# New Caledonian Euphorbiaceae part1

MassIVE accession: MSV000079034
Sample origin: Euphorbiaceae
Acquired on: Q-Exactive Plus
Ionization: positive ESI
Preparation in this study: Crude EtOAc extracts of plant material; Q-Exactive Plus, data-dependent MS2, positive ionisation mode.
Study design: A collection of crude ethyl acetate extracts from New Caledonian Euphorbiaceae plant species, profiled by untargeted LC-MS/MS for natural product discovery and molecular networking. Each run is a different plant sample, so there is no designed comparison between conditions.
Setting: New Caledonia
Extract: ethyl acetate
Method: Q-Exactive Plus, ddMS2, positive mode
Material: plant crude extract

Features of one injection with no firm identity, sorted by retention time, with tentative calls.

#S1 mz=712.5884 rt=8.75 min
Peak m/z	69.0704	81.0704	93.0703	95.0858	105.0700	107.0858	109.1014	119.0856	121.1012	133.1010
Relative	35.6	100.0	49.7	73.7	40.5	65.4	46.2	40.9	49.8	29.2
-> Small ions: 133.1010 C10H13+, 119.0856 C9H11+, 109.1014 C8H13+, 107.0858 C8H11+, 105.0700 C8H9+, 95.0858 C7H11+, 93.0703 C7H9+, 81.0704 C6H9+, 69.0704 C5H9+.

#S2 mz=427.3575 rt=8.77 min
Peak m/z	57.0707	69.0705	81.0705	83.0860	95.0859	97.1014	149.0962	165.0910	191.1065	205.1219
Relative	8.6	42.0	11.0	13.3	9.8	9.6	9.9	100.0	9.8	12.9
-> Small ions: 149.0962 C10H13O+, 97.1014 C7H13+, 95.0859 C7H11+, 83.0860 C6H11+, 81.0705 C6H9+.

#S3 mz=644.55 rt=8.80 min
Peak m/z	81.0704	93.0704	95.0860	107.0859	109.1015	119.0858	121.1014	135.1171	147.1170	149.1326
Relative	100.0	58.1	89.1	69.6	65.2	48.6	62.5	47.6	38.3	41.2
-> Small ions: 149.1326 C11H17+, 147.1170 C11H15+, 135.1171 C10H15+, 119.0858 C9H11+, 109.1015 C8H13+, 107.0859 C8H11+, 95.0860 C7H11+, 93.0704 C7H9+, 81.0704 C6H9+.

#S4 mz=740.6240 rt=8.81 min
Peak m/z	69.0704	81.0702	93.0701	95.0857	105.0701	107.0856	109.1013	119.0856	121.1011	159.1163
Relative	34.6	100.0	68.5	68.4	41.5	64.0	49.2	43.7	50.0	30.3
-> Small ions: 119.0856 C9H11+, 109.1013 C8H13+, 107.0856 C8H11+, 105.0701 C8H9+, 95.0857 C7H11+, 93.0701 C7H9+, 81.0702 C6H9+, 69.0704 C5H9+.

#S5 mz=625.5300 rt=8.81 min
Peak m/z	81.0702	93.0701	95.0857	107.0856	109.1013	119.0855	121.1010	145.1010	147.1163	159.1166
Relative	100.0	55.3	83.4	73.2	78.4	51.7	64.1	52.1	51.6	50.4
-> Small ions: 159.1166 C12H15+, 145.1010 C11H13+, 119.0855 C9H11+, 109.1013 C8H13+, 107.0856 C8H11+, 95.0857 C7H11+, 93.0701 C7H9+, 81.0702 C6H9+.

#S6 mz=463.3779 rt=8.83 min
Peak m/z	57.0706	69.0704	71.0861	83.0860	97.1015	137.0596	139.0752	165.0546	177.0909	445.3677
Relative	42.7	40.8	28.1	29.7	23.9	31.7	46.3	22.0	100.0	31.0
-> Small ions: 97.1015 C7H13+, 83.0860 C6H11+, 71.0861 C5H11+, 69.0704 C5H9+.

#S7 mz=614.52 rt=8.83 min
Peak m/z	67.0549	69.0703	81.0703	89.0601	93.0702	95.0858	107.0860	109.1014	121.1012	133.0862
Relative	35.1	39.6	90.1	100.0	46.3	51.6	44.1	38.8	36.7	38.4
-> Small ions: 133.0862 C6H13O3+, 109.1014 C8H13+, 107.0860 C8H11+, 95.0858 C7H11+, 93.0702 C7H9+, 89.0601 C4H9O2+, 81.0703 C6H9+, 69.0703 C5H9+.

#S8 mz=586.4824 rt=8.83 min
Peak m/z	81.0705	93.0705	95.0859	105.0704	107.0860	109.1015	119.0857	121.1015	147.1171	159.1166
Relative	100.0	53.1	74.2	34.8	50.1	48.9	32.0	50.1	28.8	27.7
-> Small ions: 159.1166 C12H15+, 147.1171 C11H15+, 119.0857 C9H11+, 109.1015 C8H13+, 107.0860 C8H11+, 105.0704 C8H9+, 95.0859 C7H11+, 93.0705 C7H9+.

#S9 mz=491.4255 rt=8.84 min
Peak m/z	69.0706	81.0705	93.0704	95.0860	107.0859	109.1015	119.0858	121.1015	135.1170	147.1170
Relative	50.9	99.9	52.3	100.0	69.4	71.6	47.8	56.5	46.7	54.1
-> Small ions: 147.1170 C11H15+, 135.1170 C10H15+, 119.0858 C9H11+, 109.1015 C8H13+, 107.0859 C8H11+, 95.0860 C7H11+, 93.0704 C7H9+, 81.0705 C6H9+.

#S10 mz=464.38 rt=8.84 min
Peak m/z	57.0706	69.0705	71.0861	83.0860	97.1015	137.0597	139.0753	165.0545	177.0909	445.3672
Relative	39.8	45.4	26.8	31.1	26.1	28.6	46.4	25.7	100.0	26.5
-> Composition C29H51O4+; not identified further. The selected precursor is its M+1 isotope peak.

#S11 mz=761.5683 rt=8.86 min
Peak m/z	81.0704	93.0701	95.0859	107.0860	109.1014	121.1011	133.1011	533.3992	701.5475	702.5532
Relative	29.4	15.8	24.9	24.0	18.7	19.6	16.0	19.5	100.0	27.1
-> Small ions: 133.1011 C10H13+, 109.1014 C8H13+, 107.0860 C8H11+, 95.0859 C7H11+, 93.0701 C7H9+, 81.0704 C6H9+.

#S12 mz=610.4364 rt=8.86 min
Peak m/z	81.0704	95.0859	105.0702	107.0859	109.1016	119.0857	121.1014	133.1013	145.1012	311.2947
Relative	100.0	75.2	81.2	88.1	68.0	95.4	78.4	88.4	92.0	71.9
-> Small ions: 145.1012 C11H13+, 133.1013 C10H13+, 119.0857 C9H11+, 109.1016 C8H13+, 107.0859 C8H11+, 105.0702 C8H9+, 95.0859 C7H11+, 81.0704 C6H9+.

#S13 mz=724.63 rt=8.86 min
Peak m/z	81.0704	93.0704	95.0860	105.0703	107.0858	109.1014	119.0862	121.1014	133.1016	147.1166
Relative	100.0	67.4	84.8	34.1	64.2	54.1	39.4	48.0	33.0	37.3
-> Small ions: 147.1166 C11H15+, 133.1016 C10H13+, 109.1014 C8H13+, 107.0858 C8H11+, 105.0703 C8H9+, 95.0860 C7H11+, 93.0704 C7H9+, 81.0704 C6H9+.

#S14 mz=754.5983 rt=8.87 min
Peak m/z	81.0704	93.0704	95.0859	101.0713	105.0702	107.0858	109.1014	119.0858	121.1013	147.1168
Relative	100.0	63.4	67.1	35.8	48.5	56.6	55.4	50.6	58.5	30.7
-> Small ions: 147.1168 C11H15+, 119.0858 C9H11+, 109.1014 C8H13+, 107.0858 C8H11+, 105.0702 C8H9+, 101.0713 C4H9N2O+, 95.0859 C7H11+, 93.0704 C7H9+, 81.0704 C6H9+.

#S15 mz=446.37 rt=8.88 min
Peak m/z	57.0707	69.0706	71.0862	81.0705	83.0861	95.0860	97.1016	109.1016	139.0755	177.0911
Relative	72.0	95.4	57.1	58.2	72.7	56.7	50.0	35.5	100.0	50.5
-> Ion formula probably C29H49O3+. The selected precursor is its M+1 isotope peak.
